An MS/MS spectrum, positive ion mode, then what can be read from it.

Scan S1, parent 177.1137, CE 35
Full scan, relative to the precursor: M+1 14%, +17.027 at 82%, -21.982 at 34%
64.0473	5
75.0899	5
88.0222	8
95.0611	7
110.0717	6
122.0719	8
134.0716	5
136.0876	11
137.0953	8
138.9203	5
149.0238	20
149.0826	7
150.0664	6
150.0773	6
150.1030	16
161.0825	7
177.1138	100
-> Tentative composition C9H13N4+. This spectrum alone may not be enough to confirm it. tR 1.6 min.
Peaks: m/z 95.0611 C5H7N2+ loss of C4H6N2; m/z 110.0717 C5H8N3+ loss of C4H5N; m/z 122.0719 C6H8N3+ loss of C3H5N; m/z 134.0716 C7H8N3+ loss of C2H5N; m/z 136.0876 C7H10N3+ loss of C2H3N; m/z 137.0953 C7H11N3+•; m/z 149.0826 C7H9N4+ loss of C2H4; m/z 150.1030 C8H12N3+ loss of HCN; m/z 161.0825 C8H9N4+ loss of CH4; m/z 177.1138 C9H13N4+ precursor

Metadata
Source: Bacteroides thetaiotaomicron
Instrument: Thermo Q-Exactive HF
Preparation in this study: Microbial cells quenched; polyamines Fmoc-derivatized and run on C18 LC-HRMS (positive); polar extracts (MTBE/water) run on ZIC-pHILIC, Q-Exactive HF, 24 h 13C-inulin incubation.
Time: 24 h
Method: HILIC-HRMS
Treatment: 13C-labelled inulin tracer
Strain: ATCC 29148
Material: microbial cells
Dataset: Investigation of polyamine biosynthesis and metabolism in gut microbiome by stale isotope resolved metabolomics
